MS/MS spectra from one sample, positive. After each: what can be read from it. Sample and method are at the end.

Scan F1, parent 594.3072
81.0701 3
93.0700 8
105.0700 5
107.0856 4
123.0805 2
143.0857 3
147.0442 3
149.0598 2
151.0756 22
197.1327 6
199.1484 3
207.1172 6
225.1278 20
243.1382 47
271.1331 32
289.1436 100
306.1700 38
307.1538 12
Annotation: Ranked ion formulas (unconfirmed): C34H44NO8+ (score 0.75, explains 98%). Under C34H44NO8+: fragment formulas: 307.1538 C17H23O5+, 306.1700 C17H24NO4+, 289.1436 C17H21O4+, 271.1331 C17H19O3+, 243.1382 C16H19O2+, 225.1278 C16H17O+, 207.1172 C16H15+, 197.1327 C15H17+, 151.0756 C9H11O2+, 105.0700 C8H9+, 93.0700 C7H9+. tR 7.8 min.

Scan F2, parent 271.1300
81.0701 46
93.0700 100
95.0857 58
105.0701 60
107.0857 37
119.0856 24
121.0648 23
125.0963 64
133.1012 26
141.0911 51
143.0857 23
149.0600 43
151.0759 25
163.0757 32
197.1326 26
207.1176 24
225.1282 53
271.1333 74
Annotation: Fragments with one fitting formula: 151.0759 C9H11O2+, 143.0857 C11H11+, 141.0911 C8H13O2+, 133.1012 C10H13+, 125.0963 C8H13O+, 121.0648 C8H9O+, 119.0856 C9H11+, 107.0857 C8H11+, 105.0701 C8H9+, 95.0857 C7H11+, 93.0700 C7H9+, 81.0701 C6H9+. Ranked ion formulas (unconfirmed): C12H19N2O5+ (score 0.41, explains 78%); C10H24O6P+ (score 0.23, explains 70%). tR 8.0 min.

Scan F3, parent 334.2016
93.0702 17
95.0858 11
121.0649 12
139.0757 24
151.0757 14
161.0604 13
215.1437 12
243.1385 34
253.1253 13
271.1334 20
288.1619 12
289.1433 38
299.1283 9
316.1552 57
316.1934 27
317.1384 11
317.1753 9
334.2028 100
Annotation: Composition C19H28NO4+; not identified further. (p = 0.99). tR 7.9 min.
Peaks: 93.0702 C7H9+; 95.0858 C7H11+; 121.0649 C8H9O+; 139.0757 C8H11O2+; 151.0757 C9H11O2+; 161.0604 C10H9O2+; 215.1437 C15H19O+; 243.1385 C16H19O2+ loss of C3H9NO2; 271.1334 C17H19O3+ loss of C2H9NO; 289.1433 C17H21O4+ loss of C2H7N; 317.1753 C19H25O4+ loss of NH3; 334.2028 precursor

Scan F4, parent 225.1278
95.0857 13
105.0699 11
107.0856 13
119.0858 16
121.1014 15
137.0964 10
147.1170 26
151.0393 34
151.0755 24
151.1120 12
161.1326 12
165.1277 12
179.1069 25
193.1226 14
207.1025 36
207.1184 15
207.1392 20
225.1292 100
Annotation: Composition C16H17O+; not identified further. This scan alone may not settle the call. tR 7.9 min.

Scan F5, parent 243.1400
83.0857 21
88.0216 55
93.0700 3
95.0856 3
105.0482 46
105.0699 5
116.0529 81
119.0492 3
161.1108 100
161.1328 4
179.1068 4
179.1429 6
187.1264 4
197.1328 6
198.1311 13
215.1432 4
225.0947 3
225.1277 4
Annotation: Fragments with one fitting formula: 83.0857 C6H11+. tR 7.3 min.

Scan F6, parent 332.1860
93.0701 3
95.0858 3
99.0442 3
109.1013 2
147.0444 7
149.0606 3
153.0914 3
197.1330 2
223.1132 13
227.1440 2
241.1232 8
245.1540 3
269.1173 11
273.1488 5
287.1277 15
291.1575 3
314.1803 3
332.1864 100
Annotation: Ion formula probably C19H26NO4+. (p = 0.75). tR 7.6 min.
Peaks: 93.0701 C7H9+; 95.0858 C7H11+; 99.0442 C5H7O2+; 109.1013 C8H13+; 147.0444 C9H7O2+; 149.0606 C9H9O2+; 153.0914 C9H13O2+; 197.1330 C15H17+; 227.1440 C16H19O+; 241.1232 C16H17O2+ loss of C3H9NO2; 245.1540 C16H21O2+ loss of C3H5NO2; 269.1173 C17H17O3+ loss of C2H9NO; 273.1488 C17H21O3+ loss of C2H5NO; 287.1277 C17H19O4+ loss of C2H7N; 332.1864 precursor

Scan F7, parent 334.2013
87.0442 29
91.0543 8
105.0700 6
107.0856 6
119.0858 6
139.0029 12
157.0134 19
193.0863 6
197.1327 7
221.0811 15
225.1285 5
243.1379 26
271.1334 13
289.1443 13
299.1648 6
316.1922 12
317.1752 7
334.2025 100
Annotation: Ion formula probably C19H28NO4+. (p = 0.88). tR 7.3 min.
Peaks: 87.0442 C4H7O2+; 91.0543 C7H7+; 105.0700 C8H9+; 107.0856 C8H11+; 119.0858 C9H11+; 193.0863 C11H13O3+; 197.1327 C15H17+; 221.0811 C12H13O4+; 225.1285 C16H17O+; 243.1379 C16H19O2+ loss of C3H9NO2; 271.1334 C17H19O3+ loss of C2H9NO; 289.1443 C17H21O4+ loss of C2H7N; 299.1648 C19H23O3+ loss of H2O + NH3; 316.1922 C19H26NO3+ loss of H2O; 317.1752 C19H25O4+ loss of NH3; 334.2025 precursor

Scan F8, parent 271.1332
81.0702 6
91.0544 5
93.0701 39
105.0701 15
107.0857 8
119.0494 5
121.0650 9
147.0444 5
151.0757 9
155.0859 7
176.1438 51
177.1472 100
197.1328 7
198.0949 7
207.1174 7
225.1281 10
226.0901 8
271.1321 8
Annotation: Composition C17H19O3+; not identified further. Some main peaks are unassigned, so the spectrum may be mixed. tR 7.7 min.

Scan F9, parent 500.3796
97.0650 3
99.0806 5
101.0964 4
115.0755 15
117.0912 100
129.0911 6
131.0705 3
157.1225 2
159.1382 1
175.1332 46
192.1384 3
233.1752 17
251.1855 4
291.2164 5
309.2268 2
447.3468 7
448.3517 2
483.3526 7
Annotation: [M+NH4]+ of C24H50O9, probably PPG (8), CC(O)COC(C)COC(C)COC(C)COC(C)COC(C)COC(C)COC(C)CO. Class: Organooxygen compounds. (p = 0.77). tR 7.8 min.
Peaks: 99.0806 C6H11O+; 115.0755 C6H11O2+; 117.0912 C6H13O2+; 129.0911 C7H13O2+; 175.1332 C9H19O3+; 233.1752 C12H25O4+; 483.3526 C24H51O9+ loss of NH3
Possible structures for C24H50O9 [M+NH4]+ (probability): PPG (8), CC(O)COC(C)COC(C)COC(C)COC(C)COC(C)COC(C)COC(C)CO (0.77); OCCCOCCCOCCCOCCCOCCCOCCCOCCCOCCCO (0.05); CC(O)COC(C)COC(C)COC(C)COCC(C)OCC(C)OCC(C)OCC(C)O (0.04); none of these (0.14)

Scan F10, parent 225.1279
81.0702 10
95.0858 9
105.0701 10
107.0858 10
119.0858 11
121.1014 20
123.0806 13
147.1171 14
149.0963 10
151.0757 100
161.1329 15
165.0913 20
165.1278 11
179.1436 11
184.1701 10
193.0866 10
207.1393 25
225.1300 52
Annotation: Fragments with one fitting formula: 161.1329 C12H17+, 147.1171 C11H15+, 119.0858 C9H11+, 107.0858 C8H11+, 105.0701 C8H9+, 81.0702 C6H9+. tR 7.7 min.

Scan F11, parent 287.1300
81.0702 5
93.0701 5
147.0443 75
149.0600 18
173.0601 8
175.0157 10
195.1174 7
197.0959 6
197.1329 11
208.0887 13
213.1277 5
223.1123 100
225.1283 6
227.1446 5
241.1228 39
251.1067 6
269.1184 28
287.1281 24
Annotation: Ion formula probably C17H19O4+. (p = 0.80). tR 7.7 min.
Peaks: 81.0702 C6H9+; 93.0701 C7H9+; 147.0443 C9H7O2+; 149.0600 C9H9O2+; 173.0601 C11H9O2+; 195.1174 C15H15+ loss of C2H4O4; 197.0959 C14H13O+ loss of C3H6O3; 197.1329 C15H17+ loss of C2H2O4; 208.0887 C15H12O+•; 213.1277 C15H17O+ loss of C2H2O3; 223.1123 C16H15O+ loss of CH2O2 + H2O; 225.1283 C16H17O+ loss of CH2O3; 241.1228 C16H17O2+ loss of CH2O2; 251.1067 C17H15O2+ loss of 2 H2O; 269.1184 C17H17O3+ loss of H2O; 287.1281 precursor

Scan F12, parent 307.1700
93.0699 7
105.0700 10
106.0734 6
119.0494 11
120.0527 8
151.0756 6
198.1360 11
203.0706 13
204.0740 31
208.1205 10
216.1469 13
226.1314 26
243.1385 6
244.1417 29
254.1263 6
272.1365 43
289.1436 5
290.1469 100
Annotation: Fragments with one fitting formula: 105.0700 C8H9+, 93.0699 C7H9+. tR 7.5 min.

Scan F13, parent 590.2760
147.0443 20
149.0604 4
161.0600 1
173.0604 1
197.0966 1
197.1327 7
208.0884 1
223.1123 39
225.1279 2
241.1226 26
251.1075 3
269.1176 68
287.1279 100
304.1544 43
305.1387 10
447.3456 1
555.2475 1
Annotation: Ranked ion formulas (unconfirmed): C34H40NO8+ (score 0.66, explains 96%). Top candidate: [M+H]+ of C34H39NO8. Under C34H40NO8+: fragments: 305.1387 C17H21O5+, 304.1544 C17H22NO4+, 287.1279 C17H19O4+, 269.1176 C17H17O3+, 241.1226 C16H17O2+, 223.1123 C16H15O+, 197.1327 C15H17+, 149.0604 C9H9O2+, 147.0443 C9H7O2+. tR 7.6 min.

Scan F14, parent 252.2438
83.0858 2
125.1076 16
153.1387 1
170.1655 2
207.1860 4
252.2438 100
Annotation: [M+H]+ of C15H29N3; best candidate, uncertain: 2,3-dicyclohexyl-1,1-dimethylguanidine, CN(C)C(=NC1CCCCC1)NC1CCCCC1. Class: Organonitrogen compounds. (p = 0.51). tR 7.6 min.
Peaks: 83.0858 C6H11+; 125.1076 C7H13N2+; 153.1387 C9H17N2+ loss of C6H13N; 170.1655 C9H20N3+ loss of C6H10; 207.1860 C13H23N2+ loss of C2H7N; 252.2438 precursor
Possible structures for C15H29N3 [M+H]+ (probability): 2,3-dicyclohexyl-1,1-dimethylguanidine, CN(C)C(=NC1CCCCC1)NC1CCCCC1 (0.51); none of these (0.49)

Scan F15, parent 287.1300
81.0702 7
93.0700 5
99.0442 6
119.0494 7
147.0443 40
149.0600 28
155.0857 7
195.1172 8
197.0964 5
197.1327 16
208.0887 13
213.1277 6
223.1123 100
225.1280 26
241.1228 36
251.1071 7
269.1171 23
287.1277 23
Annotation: Ion C17H19O4+, likely [M+H]+ of C17H18O4; structure open. (p = 0.72). tR 7.5 min.
Peaks: 81.0702 C6H9+; 93.0700 C7H9+; 99.0442 C5H7O2+; 119.0494 C8H7O+; 147.0443 C9H7O2+; 149.0600 C9H9O2+; 155.0857 C12H11+; 195.1172 C15H15+ loss of C2H4O4; 197.0964 C14H13O+ loss of C3H6O3; 197.1327 C15H17+ loss of C2H2O4; 208.0887 C15H12O+•; 213.1277 C15H17O+ loss of C2H2O3; 223.1123 C16H15O+ loss of CH2O2 + H2O; 225.1280 C16H17O+ loss of CH2O3; 241.1228 C16H17O2+ loss of CH2O2; 251.1071 C17H15O2+ loss of 2 H2O; 269.1171 C17H17O3+ loss of H2O; 287.1277 precursor

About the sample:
Source given for the study: environmental samples
Acquired on: Q Exactive
Material: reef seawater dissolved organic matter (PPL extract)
Extract: solid-phase extraction (PPL)
Setting: coral reef, Moorea
Dataset: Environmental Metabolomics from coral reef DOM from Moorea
